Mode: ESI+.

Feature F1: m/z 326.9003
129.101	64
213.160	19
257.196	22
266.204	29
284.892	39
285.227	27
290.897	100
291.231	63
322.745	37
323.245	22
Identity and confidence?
Mass differences fit C2H2O to 284.892. RT = 6.5 min

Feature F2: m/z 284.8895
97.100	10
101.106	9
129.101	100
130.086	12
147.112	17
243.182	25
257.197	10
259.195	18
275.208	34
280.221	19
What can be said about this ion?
No confident match or formula. RT = 6.5 min

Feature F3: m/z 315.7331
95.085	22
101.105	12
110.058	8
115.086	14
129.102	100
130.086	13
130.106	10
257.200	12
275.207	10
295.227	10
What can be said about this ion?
Low-mass fragments fit 115.086 C5H11N2O+, 101.105 C5H13N2+. RT = 6.2 min

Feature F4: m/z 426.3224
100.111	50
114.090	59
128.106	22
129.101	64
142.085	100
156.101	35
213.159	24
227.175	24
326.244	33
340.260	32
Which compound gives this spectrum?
Low-mass fragments fit 100.111 C6H14N+. RT = 6.3 min

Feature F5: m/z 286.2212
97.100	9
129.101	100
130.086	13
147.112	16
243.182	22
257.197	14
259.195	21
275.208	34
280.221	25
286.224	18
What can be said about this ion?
Low-mass fragments fit 97.100 C7H13+. RT = 6.6 min

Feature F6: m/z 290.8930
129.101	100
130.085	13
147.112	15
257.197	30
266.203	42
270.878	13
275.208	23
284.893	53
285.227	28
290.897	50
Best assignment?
Not annotated. RT = 6.5 min

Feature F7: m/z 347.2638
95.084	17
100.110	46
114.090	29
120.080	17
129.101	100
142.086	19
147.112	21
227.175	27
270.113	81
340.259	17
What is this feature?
Low-mass fragments fit 100.110 C6H14N+. RT = 6.2 min

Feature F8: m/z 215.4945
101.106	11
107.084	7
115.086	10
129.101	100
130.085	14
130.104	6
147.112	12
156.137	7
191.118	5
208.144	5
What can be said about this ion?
Unknown. RT = 6.6 min

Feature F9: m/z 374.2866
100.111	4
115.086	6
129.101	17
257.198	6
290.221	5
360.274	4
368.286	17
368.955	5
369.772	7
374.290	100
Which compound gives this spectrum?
Low-mass fragments fit 115.086 C5H11N2O+, 100.111 C6H14N+. RT = 6.3 min

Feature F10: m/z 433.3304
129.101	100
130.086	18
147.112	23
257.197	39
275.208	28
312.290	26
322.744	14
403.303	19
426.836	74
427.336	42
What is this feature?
No confident match or formula. RT = 6.5 min

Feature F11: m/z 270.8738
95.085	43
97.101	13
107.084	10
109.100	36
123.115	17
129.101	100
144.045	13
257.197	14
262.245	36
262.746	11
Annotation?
No annotation. RT = 6.6 min

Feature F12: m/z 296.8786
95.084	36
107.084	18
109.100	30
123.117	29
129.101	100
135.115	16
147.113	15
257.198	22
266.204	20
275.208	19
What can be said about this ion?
No confident match or formula. RT = 6.5 min

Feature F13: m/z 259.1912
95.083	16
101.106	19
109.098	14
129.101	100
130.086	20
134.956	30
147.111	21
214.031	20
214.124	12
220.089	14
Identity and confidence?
Low-mass fragments fit 101.106 C5H13N2+. RT = 6.7 min

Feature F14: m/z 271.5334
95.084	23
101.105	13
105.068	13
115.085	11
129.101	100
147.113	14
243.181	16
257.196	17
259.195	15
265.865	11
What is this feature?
No annotation. RT = 6.2 min

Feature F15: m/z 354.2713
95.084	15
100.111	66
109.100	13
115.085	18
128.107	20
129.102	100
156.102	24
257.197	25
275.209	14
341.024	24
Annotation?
Tentative formulas, best first: C19H36N3O3+, score 0.20. Low-mass fragments fit 115.085 C5H11N2O+, 100.111 C6H14N+. RT = 6.3 min

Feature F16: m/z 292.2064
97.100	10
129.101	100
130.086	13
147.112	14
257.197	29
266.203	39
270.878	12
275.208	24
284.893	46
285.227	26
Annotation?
Low-mass fragments fit 97.100 C7H13+. RT = 6.5 min

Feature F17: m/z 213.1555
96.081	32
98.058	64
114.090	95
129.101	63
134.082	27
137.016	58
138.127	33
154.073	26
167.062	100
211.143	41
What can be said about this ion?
No annotation. RT = 6.7 min

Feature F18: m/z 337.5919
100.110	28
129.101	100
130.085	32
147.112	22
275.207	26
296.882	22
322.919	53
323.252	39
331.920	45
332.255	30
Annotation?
Low-mass fragments fit 100.110 C6H14N+. RT = 6.4 min

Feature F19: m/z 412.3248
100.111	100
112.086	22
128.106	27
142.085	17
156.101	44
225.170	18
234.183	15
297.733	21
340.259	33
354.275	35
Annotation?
Low-mass fragments fit 100.111 C6H14N+. RT = 6.3 min

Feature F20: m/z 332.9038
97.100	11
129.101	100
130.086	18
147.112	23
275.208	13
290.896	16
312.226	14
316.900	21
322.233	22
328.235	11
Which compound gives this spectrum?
Mass differences fit C2H2O to 290.896. Low-mass fragments fit 97.100 C7H13+. RT = 6.5 min

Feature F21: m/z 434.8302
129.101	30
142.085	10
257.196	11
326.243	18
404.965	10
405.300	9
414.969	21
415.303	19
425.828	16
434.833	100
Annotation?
Unknown. RT = 6.2 min

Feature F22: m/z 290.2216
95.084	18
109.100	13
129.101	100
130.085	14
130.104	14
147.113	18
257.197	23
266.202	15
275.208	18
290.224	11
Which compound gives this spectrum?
Tentative formulas, best first: C17H28N3O+, score 0.18. RT = 6.2 min

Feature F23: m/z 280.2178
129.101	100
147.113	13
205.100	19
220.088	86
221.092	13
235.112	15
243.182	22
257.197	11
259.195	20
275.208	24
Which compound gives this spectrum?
No confident match or formula. RT = 6.4 min

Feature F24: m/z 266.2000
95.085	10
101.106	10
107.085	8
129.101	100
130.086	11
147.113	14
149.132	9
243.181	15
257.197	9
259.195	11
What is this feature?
Low-mass fragments fit 101.106 C5H13N2+. RT = 6.6 min

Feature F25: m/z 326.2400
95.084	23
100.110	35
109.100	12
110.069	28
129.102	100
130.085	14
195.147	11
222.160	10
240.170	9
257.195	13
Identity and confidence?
Tentative formulas, best first: C17H32N3O3+, score 0.17. Low-mass fragments fit 100.110 C6H14N+. RT = 6.3 min

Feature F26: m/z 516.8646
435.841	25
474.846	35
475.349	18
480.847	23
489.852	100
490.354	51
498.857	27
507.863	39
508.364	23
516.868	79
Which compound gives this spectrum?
Mass differences fit H2O to 498.857, HCN to 489.852, 2 H2O to 480.847. RT = 6.5 min

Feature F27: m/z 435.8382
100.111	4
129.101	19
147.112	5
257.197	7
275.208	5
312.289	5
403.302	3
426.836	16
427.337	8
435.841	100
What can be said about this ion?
Low-mass fragments fit 100.111 C6H14N+. RT = 6.5 min

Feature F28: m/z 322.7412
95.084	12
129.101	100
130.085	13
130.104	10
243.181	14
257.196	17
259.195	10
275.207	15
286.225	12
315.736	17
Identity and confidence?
Unknown. RT = 6.6 min

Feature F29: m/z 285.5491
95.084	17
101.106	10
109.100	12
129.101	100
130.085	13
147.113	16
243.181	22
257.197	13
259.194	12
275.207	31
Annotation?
No confident match or formula. RT = 6.2 min

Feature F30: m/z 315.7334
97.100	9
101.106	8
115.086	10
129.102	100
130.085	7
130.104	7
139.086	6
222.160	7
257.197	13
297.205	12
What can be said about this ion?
Low-mass fragments fit 115.086 C5H11N2O+, 101.106 C5H13N2+, 97.100 C7H13+. RT = 6.7 min

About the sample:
Organism or sample type: Photorhabdus or Xenorhabdus
Instrument: impact
Preparation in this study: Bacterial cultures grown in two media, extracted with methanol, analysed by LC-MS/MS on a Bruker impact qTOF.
Material: bacterial culture extract
Method: Bruker impact qTOF LC-MS/MS
Extract: methanol
Title: PhotoXeno Thai screen
